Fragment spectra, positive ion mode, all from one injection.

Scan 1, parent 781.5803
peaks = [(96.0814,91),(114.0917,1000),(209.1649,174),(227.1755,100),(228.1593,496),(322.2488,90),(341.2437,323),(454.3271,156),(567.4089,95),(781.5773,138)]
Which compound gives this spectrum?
Low-mass fragments fit 114.0917 C6H12NO+, 96.0814 C6H10N+. RT = 5.9 min

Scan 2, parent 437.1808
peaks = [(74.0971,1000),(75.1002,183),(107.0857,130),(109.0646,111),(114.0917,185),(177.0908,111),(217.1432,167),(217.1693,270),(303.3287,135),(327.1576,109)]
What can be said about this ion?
Ion formula probably C22H29O9+. This scan alone may not settle the call. Much of the strong signal is not assigned to this ion. RT = 5.9 min

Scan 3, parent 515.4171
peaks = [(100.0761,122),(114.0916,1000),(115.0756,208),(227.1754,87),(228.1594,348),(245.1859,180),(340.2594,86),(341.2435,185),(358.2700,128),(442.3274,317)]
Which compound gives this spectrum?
Low-mass fragments fit 115.0756 C6H11O2+, 114.0916 C6H12NO+, 100.0761 C5H10NO+. RT = 5.8 min

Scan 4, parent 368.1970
peaks = [(58.0658,66,"C3H8N+"),(74.0971,34),(181.0648,1000,"C13H9O+"),(238.1226,217,"C16H16NO+"),(266.1175,286,"C17H16NO2+")]
What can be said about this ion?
Ion formula probably C21H26N3O3+. RT = 6.1 min

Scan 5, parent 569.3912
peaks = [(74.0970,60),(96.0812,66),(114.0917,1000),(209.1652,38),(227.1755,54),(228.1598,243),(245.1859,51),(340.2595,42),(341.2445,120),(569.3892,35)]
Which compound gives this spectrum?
Low-mass fragments fit 114.0917 C6H12NO+, 96.0812 C6H10N+, 74.0970 C4H12N+. RT = 5.9 min

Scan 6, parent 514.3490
peaks = [(69.0705,71,"C5H9+"),(96.0812,72,"C6H10N+"),(114.0916,1000,"C6H12NO+"),(129.0912,85,"C7H13O2+ (*CCCCCC(=O)OC)"),(146.1176,123,"C7H16NO2+ (*NCCCCCC(=O)OC)"),(209.1649,59,"C12H21N2O+"),(228.1595,58,"C12H22NO3+"),(242.1750,429,"C13H24NO3+ (*CCCCCC(=O)NCCCCCC(=O)OC)"),(259.2015,108,"C13H27N2O3+ (*NCCCCCC(=O)NCCCCCC(=O)OC)"),(355.2590,378)]
What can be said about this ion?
[M+H]+ of C26H47N3O7, probably COC(=O)CCCCCNC(=O)CCCCCNC(=O)CCCCCNC(=O)CCCCC(=O)OC. Likely class: Fatty Acyls. RT = 5.9 min.
Ranked candidates for C26H47N3O7 [M+H]+: COC(=O)CCCCCNC(=O)CCCCCNC(=O)CCCCCNC(=O)CCCCC(=O)OC: 0.73 | not listed: 0.27

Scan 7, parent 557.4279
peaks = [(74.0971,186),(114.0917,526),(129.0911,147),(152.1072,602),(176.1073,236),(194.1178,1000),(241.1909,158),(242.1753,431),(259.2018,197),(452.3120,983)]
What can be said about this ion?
Ranked ion formulas (unconfirmed): C29H57N4O6+ 0.11. Low-mass fragments fit 152.1072 C9H14NO+, 129.0911 C7H13O2+, 114.0917 C6H12NO+, 74.0971 C4H12N+. RT = 5.9 min

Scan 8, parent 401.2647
peaks = [(74.0970,110,"C4H12N+"),(83.0497,71,"C5H7O+"),(114.0916,1000,"C6H12NO+"),(129.0910,76,"C7H13O2+"),(146.1177,176,"C7H16NO2+"),(196.1332,136,"C11H18NO2+"),(224.1281,315,"C12H18NO3+"),(242.1751,119,"C13H24NO3+"),(323.2329,148),(369.2384,205)]
Annotation?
Likely formula C20H36N2O6 ([M+H]+, ion C20H37N2O6+). Likely class: Fatty Acyls. RT = 6.0 min.
Ranked candidates for C20H36N2O6 [M+H]+: O=C(O)CCCCCNC(=O)CCCCCCC(=O)NCCCCCC(=O)O: 0.18 | COC(=O)CCCCCNC(=O)CCCCC(=O)NCCCCCC(=O)OC: 0.16 | not listed: 0.66

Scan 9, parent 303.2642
peaks = [(57.0706,109,"C4H9+"),(74.0971,1000,"C4H12N+"),(114.0917,573,"C6H12NO+"),(146.1177,103,"C7H16NO2+"),(230.1752,105,"C12H24NO3+ loss of C4H11N")]
Identity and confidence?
Ion formula probably C16H35N2O3+. This scan alone may not settle the call. RT = 6.0 min

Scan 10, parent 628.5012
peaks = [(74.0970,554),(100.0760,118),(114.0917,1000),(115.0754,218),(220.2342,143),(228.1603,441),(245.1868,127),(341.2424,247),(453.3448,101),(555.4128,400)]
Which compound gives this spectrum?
Low-mass fragments fit 115.0754 C6H11O2+, 114.0917 C6H12NO+, 100.0760 C5H10NO+, 74.0970 C4H12N+. RT = 6.0 min

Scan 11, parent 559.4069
peaks = [(114.0916,1000,"C6H12NO+"),(129.0910,86,"C7H13O2+"),(146.1178,134,"C7H16NO2+"),(228.1602,75,"C12H22NO3+"),(242.1750,446,"C13H24NO3+"),(259.2021,130,"C13H27N2O3+"),(354.2750,68),(355.2596,498,"C19H35N2O4+"),(482.3248,103,"C25H44N3O6+ loss of C3H11NO"),(514.3492,182,"C26H48N3O7+ loss of C2H7N")]
Best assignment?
Ion formula probably C28H55N4O7+. The call may need more than this one scan. RT = 6.0 min

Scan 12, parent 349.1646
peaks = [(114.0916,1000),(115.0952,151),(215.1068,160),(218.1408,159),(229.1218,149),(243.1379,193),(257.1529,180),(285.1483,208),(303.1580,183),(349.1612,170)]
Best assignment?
Likely formula C19H24O6 ([M+H]+, ion C19H25O6+). RT = 5.8 min

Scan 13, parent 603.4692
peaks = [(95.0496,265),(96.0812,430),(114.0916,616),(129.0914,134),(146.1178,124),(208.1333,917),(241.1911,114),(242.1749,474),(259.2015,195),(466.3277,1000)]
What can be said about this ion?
Low-mass fragments fit 146.1178 C7H16NO2+, 129.0914 C7H13O2+, 114.0916 C6H12NO+, 96.0812 C6H10N+, 95.0496 C6H7O+. RT = 6.0 min

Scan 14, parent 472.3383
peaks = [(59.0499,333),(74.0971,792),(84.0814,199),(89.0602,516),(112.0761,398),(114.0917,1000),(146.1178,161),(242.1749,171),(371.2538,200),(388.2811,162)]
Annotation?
Ranked ion formulas (unconfirmed): C24H46N3O6+ 0.30. Low-mass fragments fit 146.1178 C7H16NO2+, 114.0917 C6H12NO+, 112.0761 C6H10NO+, 89.0602 C4H9O2+, 84.0814 C5H10N+, 74.0971 C4H12N+. Possible markers: 89.0602 (polyethylene glycol unit), 84.0814 (lysine or pipecolate immonium). RT = 5.8 min

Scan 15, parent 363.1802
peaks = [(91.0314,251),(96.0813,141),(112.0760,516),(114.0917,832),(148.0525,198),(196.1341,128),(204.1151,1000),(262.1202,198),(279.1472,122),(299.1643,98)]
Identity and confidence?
Ion formula probably C20H27O6+. This scan alone may not settle the call. Much of the strong signal is not assigned to this ion. RT = 5.8 min

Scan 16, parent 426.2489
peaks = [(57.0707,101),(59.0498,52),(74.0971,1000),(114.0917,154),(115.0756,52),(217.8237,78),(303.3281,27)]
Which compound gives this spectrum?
Ranked ion formulas (unconfirmed): C22H36NO7+ 0.75. If C22H36NO7+: assigned ions: 115.0756 C6H11O2+, 59.0498 C3H7O+, 57.0707 C4H9+. RT = 5.9 min

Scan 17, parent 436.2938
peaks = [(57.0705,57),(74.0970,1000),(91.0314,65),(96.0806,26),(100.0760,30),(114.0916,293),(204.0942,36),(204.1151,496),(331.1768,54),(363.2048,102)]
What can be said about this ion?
Low-mass fragments fit 114.0916 C6H12NO+, 74.0970 C4H12N+, 57.0705 C4H9+. RT = 5.8 min

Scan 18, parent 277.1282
peaks = [(105.0188,83,"C3H5O4+"),(115.0393,82,"C5H7O3+"),(129.0185,127,"C5H5O4+"),(133.0497,249,"C5H9O4+"),(139.0028,55),(157.0497,1000,"C7H9O4+"),(157.1014,30),(171.1166,35),(216.9613,48),(231.1378,39)]
Annotation?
[M+H]+ of C12H20O7; best candidate, uncertain: Triethyl citrate, CCOC(=O)CC(O)(CC(=O)OCC)C(=O)OCC. RT = 6.0 min.
Ranked candidates for C12H20O7 [M+H]+: Triethyl citrate, CCOC(=O)CC(O)(CC(=O)OCC)C(=O)OCC: 0.62 | not listed: 0.38

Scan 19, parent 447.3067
peaks = [(57.0705,62,"C4H9+"),(74.0971,646,"C4H12N+"),(96.0812,126,"C6H10N+"),(114.0917,1000,"C6H12NO+"),(129.0910,67,"C7H13O2+"),(206.1169,69),(224.1278,163),(228.1590,126),(239.1047,56),(256.1547,214,"C13H22NO4+")]
Which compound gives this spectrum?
Likely formula C22H39NO7 ([M+NH4]+, ion C22H43N2O7+). RT = 5.8 min

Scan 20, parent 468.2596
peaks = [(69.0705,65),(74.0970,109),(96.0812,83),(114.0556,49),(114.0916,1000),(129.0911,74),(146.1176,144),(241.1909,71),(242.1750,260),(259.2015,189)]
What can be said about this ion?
Low-mass fragments fit 146.1176 C7H16NO2+, 129.0911 C7H13O2+, 114.0916 C6H12NO+, 96.0812 C6H10N+, 74.0970 C4H12N+, 69.0705 C5H9+. RT = 5.9 min

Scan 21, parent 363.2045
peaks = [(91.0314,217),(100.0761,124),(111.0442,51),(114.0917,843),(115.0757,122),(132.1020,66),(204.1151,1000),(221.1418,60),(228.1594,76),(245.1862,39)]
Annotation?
Low-mass fragments fit 132.1020 C6H14NO2+, 115.0757 C6H11O2+, 114.0917 C6H12NO+, 111.0442 C6H7O2+, 100.0761 C5H10NO+. RT = 5.8 min

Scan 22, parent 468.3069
peaks = [(69.0706,61,"C5H9+"),(74.0970,128,"C4H12N+"),(96.0812,86,"C6H10N+"),(114.0917,1000,"C6H12NO+"),(129.0912,77,"C7H13O2+"),(146.1176,144,"C7H16NO2+"),(241.1913,75,"C13H25N2O2+"),(242.1752,255,"C13H24NO3+"),(259.2017,201,"C13H27N2O3+"),(468.3051,69,"precursor")]
Annotation?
Likely formula C24H41N3O6 ([M+H]+, ion C24H42N3O6+). Likely class: Carboxylic acids and derivatives. RT = 5.9 min.
Ranked candidates for C24H41N3O6 [M+H]+: COC(=O)CCCCCNC(=O)CCCCCNC(=O)CCCCCN1C(=O)CC(C)C1=O (in silico): 0.14 | not listed: 0.86

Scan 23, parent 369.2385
peaks = [(114.0917,1000,"C6H12NO+"),(146.1176,155,"C7H16NO2+"),(181.0649,409,"C13H9O+"),(182.0683,559,"C8H10N2O3+•"),(196.1335,132,"C11H18NO2+"),(224.1282,258,"C12H18NO3+"),(239.1260,152),(242.1753,106,"C13H24NO3+"),(267.1211,208),(323.2332,133,"C18H31N2O3+ loss of CH2O2")]
Best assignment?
Likely formula C19H32N2O5 ([M+H]+, ion C19H33N2O5+). RT = 6.0 min

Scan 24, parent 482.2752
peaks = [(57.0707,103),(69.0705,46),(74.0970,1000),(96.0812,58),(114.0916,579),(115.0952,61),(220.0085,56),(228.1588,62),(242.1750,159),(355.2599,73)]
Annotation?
Low-mass fragments fit 114.0916 C6H12NO+, 96.0812 C6H10N+, 74.0970 C4H12N+. RT = 5.9 min

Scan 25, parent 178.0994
peaks = [(55.0549,528,"C4H7+"),(57.0706,270,"C4H9+"),(83.0861,828,"C6H11+ loss of C2H6ClNO"),(86.0606,167,"C4H8NO+ loss of C4H9Cl"),(97.1016,812,"C7H13+ loss of CH4ClNO"),(100.0761,114,"C5H10NO+ loss of C3H7Cl"),(100.1125,136,"C6H14N+ loss of C2H3ClO"),(107.0859,115),(125.0963,342),(178.0994,1000,"precursor")]
What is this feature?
Likely formula C8H16ClNO ([M+H]+, ion C8H17ClNO+). RT = 5.8 min.
Ranked candidates for C8H16ClNO [M+H]+: 8-chlorooctanamide, NC(=O)CCCCCCCCl: 0.34 | 3-chlorooctanamide, CCCCCC(Cl)CC(N)=O: 0.06 | not listed: 0.60

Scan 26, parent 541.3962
peaks = [(69.0704,47,"C5H9+"),(74.0971,107,"C4H12N+"),(96.0814,69,"C6H10N+"),(114.0917,1000,"C6H12NO+"),(129.0909,84,"C7H13O2+"),(146.1174,125,"C7H16NO2+"),(241.1920,78,"C13H25N2O2+"),(242.1752,280,"C13H24NO3+"),(259.2018,208,"C13H27N2O3+"),(468.3066,284)]
What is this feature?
Ion formula probably C28H53N4O6+. RT = 5.9 min

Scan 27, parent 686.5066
peaks = [(96.0811,257,"C6H10N+"),(114.0916,1000,"C6H12NO+"),(210.1124,128,"C11H16NO3+"),(216.9212,231),(228.1592,136),(242.1751,460,"C13H24NO3+"),(355.2606,240,"C19H35N2O4+"),(372.2856,146),(581.3925,262,"C32H55NO8+•"),(613.4180,195,"C31H57N4O8+ loss of C4H11N")]
Annotation?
Likely formula C35H64N4O8 ([M+NH4]+, ion C35H68N5O8+). RT = 5.8 min

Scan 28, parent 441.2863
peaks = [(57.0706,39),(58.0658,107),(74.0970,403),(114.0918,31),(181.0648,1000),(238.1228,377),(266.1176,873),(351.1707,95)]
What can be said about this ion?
Ranked ion formulas (unconfirmed): C25H37N4O3+ 0.68. If right, neutral C25H36N4O3, [M+H]+. If C25H37N4O3+: fragment formulas: 266.1176 C17H16NO2+, 238.1228 C16H16NO+, 181.0648 C13H9O+, 74.0970 C4H12N+, 58.0658 C3H8N+. RT = 6.1 min

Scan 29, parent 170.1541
peaks = [(57.0706,604,"C4H9+"),(74.0971,47,"C4H12N+ loss of C6H8O"),(86.0969,402,"C5H12N+ loss of C5H8O"),(92.0499,46),(93.0577,43),(100.0760,81,"C5H10NO+ loss of C5H10"),(128.1071,121,"C7H14NO+ loss of C3H6"),(128.9509,212),(146.9613,153),(170.1540,1000,"precursor")]
Which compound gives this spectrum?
Likely formula C10H19NO ([M+H]+, ion C10H20NO+). RT = 6.1 min

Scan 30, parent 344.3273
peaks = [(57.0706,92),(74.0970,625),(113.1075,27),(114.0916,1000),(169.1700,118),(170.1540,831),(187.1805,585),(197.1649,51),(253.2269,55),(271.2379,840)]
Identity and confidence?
Low-mass fragments fit 169.1700 C10H21N2+, 114.0916 C6H12NO+, 74.0970 C4H12N+, 57.0706 C4H9+. RT = 6.1 min

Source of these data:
Source given for the study: environmental samples
Mass spectrometer: Q Exactive HF
Preparation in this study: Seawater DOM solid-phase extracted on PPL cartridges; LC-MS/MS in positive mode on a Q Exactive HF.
Method: LC-MS/MS positive mode, Q Exactive HF
Material: seawater dissolved organic matter
Extract: PPL solid-phase extraction
Setting: ocean cast 12
Project: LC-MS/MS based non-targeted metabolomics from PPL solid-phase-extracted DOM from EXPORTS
